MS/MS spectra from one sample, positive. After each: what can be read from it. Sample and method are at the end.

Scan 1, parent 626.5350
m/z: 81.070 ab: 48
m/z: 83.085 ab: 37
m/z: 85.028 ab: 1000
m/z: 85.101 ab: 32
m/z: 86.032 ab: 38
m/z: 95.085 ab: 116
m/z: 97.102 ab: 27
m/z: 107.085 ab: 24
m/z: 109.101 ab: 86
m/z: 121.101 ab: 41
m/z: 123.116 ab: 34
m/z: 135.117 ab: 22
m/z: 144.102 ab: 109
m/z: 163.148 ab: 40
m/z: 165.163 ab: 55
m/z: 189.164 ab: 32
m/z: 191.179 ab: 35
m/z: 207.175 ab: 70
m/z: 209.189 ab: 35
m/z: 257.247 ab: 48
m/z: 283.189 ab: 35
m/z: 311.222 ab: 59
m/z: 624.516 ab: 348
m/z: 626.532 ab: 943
By mass alone: 144.102 C7H14NO2+, 109.101 C8H13+, 95.085 C7H11+, 85.028 C4H5O2+. Retention 20.2 min.

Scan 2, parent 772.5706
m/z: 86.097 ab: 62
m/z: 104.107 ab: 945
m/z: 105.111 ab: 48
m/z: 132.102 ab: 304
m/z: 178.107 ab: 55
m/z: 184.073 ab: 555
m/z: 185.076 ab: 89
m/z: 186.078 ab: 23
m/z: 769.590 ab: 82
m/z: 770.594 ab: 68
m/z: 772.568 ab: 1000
By mass alone: 104.107 C5H14NO+, 86.097 C5H12N+. Often a marker: 104.107 (choline); isomers are possible. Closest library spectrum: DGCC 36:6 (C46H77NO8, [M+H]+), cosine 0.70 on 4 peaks; too weak to name it. Retention 20.3 min.

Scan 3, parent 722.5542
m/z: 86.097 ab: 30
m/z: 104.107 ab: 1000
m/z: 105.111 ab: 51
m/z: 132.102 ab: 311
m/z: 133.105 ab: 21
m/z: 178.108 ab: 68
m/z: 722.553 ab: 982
Formula candidates: C42H76NO8+ 0.62; C40H77NNaO8+ 0.20. If right, neutral C42H75NO8, [M+H]+. Under C42H76NO8+: assigned ions: 178.108 C7H16NO4+, 132.102 C6H14NO2+, 104.107 C5H14NO+. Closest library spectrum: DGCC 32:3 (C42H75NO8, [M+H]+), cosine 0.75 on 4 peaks; too weak to name it. Retention 20.3 min.

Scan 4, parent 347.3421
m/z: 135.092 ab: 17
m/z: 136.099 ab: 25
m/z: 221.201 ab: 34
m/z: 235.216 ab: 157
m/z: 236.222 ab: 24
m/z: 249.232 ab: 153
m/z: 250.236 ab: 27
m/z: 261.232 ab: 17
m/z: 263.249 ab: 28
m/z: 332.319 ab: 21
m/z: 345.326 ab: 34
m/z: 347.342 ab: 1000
Tentative composition C23H43N2+. Retention 20.3 min.
Peaks:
  347.342 precursor
  332.319 C22H40N2+•
  263.249 C17H31N2+
  261.232 C17H29N2+
  249.232 C16H29N2+
  235.216 C15H27N2+
  221.201 C14H25N2+
  136.099 C8H12N2+•
  135.092 C8H11N2+

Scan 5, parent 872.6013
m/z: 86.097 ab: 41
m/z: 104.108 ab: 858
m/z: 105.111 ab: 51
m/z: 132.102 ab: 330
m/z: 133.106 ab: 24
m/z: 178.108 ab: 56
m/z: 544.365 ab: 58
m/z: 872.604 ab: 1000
Tentative composition C54H82NO8+. Retention 20.4 min.
Peaks:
  872.604 precursor
  544.365 C32H50NO6+
  178.108 C7H16NO4+
  132.102 C6H14NO2+
  104.108 C5H14NO+
  86.097 C5H12N+

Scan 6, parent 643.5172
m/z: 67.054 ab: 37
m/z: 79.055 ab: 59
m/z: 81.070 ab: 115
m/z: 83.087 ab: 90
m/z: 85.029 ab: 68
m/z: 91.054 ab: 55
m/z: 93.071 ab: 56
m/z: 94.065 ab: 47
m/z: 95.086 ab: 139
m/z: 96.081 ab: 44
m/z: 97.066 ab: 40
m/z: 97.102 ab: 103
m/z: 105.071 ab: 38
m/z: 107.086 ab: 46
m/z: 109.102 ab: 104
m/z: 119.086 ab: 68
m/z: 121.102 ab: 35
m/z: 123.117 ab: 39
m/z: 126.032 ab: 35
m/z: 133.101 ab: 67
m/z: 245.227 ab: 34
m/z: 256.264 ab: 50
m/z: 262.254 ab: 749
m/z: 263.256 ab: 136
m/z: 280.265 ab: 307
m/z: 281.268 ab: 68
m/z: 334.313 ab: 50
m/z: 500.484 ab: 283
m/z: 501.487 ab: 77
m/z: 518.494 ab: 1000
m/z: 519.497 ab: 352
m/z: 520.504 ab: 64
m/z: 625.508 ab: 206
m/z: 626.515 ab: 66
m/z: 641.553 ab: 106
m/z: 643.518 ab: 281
C36H72N2O5P+; most likely C36H71N2O5P as [M+H]+. No structure assigned. Retention 20.4 min.
Peaks:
  643.518 precursor
  625.508 C36H70N2O4P+
  518.494 C34H64NO2+
  500.484 C34H62NO+
  280.265 C18H34NO+
  262.254 C18H32N+
  256.264 C16H34NO+
  133.101 C10H13+
  119.086 C9H11+
  109.102 C8H13+
  107.086 C8H11+
  97.102 C7H13+
  97.066 C6H9O+
  96.081 C6H10N+
  95.086 C7H11+
  94.065 C6H8N+
  93.071 C7H9+
  91.054 C7H7+
  85.029 C4H5O2+
  83.087 C6H11+
  81.070 C6H9+
  79.055 C6H7+
Candidates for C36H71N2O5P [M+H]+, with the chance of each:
  CCCCCCCCCC=CCCC=CC(O)C(COP(=O)(O)CCN)NC(=O)CCCCCCCCCCCCCCC 0.56
  something else 0.44

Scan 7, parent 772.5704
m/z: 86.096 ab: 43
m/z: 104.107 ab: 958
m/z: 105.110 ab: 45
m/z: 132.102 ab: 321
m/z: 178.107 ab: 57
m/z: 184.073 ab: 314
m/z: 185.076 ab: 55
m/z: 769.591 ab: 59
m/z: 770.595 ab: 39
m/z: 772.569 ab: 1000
By mass alone: 104.107 C5H14NO+. Often a marker: 104.107 (choline); isomers are possible. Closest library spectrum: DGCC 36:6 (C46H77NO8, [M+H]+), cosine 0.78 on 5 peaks; too weak to name it. Retention 20.3 min.

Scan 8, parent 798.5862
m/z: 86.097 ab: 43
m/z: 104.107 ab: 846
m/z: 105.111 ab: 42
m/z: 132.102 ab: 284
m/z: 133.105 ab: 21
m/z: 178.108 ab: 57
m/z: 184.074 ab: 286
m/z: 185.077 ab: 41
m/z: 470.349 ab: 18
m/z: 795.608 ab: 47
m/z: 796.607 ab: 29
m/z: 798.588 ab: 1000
By mass alone: 132.102 C6H14NO2+, 104.107 C5H14NO+, 86.097 C5H12N+. Often a marker: 104.107 (choline); isomers are possible. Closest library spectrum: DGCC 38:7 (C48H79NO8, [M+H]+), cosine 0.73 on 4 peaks; too weak to name it. Retention 20.4 min.

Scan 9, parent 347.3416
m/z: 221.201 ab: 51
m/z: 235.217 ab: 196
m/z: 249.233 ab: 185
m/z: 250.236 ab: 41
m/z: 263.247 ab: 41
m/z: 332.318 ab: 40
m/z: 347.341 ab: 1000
Tentative composition C23H43N2+. Retention 20.3 min.
Peaks:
  347.341 precursor
  249.233 C16H29N2+
  235.217 C15H27N2+
  221.201 C14H25N2+

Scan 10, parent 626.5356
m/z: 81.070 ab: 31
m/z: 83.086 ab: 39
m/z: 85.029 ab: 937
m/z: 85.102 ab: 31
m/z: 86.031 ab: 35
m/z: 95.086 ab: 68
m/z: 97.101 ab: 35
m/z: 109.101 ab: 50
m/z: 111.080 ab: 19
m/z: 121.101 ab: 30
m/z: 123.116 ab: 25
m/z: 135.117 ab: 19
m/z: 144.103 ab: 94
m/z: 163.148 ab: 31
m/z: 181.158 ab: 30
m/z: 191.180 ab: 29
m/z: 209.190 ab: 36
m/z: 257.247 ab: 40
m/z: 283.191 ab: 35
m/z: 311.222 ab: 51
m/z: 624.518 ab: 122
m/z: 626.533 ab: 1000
Formula candidates: C37H72NO6+ 0.86. Under C37H72NO6+: fragment formulas: 311.222 C18H31O4+, 257.247 C16H33O2+, 109.101 C8H13+, 95.086 C7H11+, 85.029 C4H5O2+, 83.086 C6H11+. Retention 20.4 min.

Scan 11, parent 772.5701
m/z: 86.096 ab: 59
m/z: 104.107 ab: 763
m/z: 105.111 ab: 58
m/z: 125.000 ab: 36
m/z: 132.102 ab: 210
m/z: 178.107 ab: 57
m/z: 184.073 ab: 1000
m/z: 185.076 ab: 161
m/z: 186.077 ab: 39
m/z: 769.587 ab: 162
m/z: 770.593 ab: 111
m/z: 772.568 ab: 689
By mass alone: 104.107 C5H14NO+, 86.096 C5H12N+. Often a marker: 104.107 (choline); isomers are possible. Retention 20.2 min.

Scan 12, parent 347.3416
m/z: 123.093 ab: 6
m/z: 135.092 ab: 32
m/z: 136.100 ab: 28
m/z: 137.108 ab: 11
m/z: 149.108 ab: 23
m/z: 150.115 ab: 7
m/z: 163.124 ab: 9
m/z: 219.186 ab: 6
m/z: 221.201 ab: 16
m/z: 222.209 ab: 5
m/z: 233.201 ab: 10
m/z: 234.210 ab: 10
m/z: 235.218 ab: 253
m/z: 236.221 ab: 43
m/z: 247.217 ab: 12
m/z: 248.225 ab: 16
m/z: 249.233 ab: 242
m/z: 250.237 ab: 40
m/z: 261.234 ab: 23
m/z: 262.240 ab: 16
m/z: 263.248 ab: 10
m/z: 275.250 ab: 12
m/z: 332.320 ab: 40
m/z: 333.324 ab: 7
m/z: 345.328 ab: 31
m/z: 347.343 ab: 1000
Tentative composition C23H43N2+. Retention 20.4 min.
Peaks:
  347.343 precursor
  332.320 C22H40N2+•
  275.250 C18H31N2+
  261.234 C17H29N2+
  249.233 C16H29N2+
  247.217 C16H27N2+
  235.218 C15H27N2+
  233.201 C15H25N2+
  221.201 C14H25N2+
  149.108 C9H13N2+
  137.108 C8H13N2+
  136.100 C8H12N2+•
  135.092 C8H11N2+

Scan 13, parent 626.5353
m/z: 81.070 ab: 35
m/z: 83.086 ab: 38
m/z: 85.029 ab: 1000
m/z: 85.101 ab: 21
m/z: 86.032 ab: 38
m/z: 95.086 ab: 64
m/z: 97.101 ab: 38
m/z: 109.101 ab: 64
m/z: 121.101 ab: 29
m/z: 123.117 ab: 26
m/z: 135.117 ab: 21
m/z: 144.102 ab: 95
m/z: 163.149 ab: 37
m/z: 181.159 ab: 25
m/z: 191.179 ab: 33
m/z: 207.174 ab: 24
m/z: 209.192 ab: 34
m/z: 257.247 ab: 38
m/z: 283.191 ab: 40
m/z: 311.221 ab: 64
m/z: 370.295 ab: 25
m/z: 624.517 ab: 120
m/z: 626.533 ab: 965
Formula candidates: C37H72NO6+ 0.77. Under C37H72NO6+: fragment formulas: 311.221 C18H31O4+, 283.191 C16H27O4+, 109.101 C8H13+, 95.086 C7H11+, 85.029 C4H5O2+. Retention 20.3 min.

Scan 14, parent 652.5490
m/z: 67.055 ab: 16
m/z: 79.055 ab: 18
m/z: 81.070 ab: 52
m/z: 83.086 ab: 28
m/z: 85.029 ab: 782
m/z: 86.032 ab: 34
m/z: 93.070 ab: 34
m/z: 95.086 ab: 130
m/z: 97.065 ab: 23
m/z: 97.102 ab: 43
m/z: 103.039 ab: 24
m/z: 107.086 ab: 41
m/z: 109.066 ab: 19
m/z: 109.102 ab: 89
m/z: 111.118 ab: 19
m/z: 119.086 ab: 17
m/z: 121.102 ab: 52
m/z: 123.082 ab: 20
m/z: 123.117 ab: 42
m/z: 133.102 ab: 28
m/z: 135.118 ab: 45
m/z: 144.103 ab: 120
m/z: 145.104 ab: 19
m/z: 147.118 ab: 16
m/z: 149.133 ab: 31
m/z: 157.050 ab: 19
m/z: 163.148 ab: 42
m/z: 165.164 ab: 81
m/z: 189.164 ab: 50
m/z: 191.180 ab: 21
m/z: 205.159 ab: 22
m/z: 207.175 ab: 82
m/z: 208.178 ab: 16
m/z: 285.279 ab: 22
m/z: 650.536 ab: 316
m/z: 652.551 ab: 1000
C39H74NO6+; most likely C39H74NO6 as [M]+. No structure assigned. Retention 20.4 min.
Peaks:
  652.551 precursor
  207.175 C14H23O+
  189.164 C14H21+
  165.164 C12H21+
  163.148 C12H19+
  149.133 C11H17+
  144.103 C7H14NO2+
  135.118 C10H15+
  123.117 C9H15+
  121.102 C9H13+
  109.102 C8H13+
  107.086 C8H11+
  97.102 C7H13+
  95.086 C7H11+
  93.070 C7H9+
  85.029 C4H5O2+
  81.070 C6H9+

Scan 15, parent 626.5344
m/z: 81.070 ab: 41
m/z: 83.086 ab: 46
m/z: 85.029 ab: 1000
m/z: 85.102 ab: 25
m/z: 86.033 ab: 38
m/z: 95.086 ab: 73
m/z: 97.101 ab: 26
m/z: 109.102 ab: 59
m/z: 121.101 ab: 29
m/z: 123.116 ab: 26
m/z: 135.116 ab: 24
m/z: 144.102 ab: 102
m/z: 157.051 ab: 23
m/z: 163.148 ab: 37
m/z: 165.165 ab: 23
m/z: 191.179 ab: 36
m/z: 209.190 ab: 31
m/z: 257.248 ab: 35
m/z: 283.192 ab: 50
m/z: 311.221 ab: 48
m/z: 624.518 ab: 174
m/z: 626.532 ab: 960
Formula candidates: C37H72NO6+ 0.61. Under C37H72NO6+: fragments: 283.192 C16H27O4+, 109.102 C8H13+, 95.086 C7H11+, 85.029 C4H5O2+, 83.086 C6H11+, 81.070 C6H9+. Retention 20.3 min.

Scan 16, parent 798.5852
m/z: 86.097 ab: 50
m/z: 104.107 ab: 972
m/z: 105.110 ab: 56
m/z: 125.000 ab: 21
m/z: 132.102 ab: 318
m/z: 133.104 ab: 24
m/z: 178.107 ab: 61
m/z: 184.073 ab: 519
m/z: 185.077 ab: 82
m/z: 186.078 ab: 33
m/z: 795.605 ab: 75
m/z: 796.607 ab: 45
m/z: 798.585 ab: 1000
By mass alone: 104.107 C5H14NO+, 86.097 C5H12N+. Often a marker: 104.107 (choline); isomers are possible. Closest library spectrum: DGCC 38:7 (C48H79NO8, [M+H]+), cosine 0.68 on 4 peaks; too weak to name it. Retention 20.3 min.

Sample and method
Organism: Orbicella faveolata
MS platform: impact II
Preparation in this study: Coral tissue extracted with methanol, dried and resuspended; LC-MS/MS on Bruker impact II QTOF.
Time: Winter
Setting: Sand
Material: coral tissue extract
Health: healthy (SCTLD absent)
Data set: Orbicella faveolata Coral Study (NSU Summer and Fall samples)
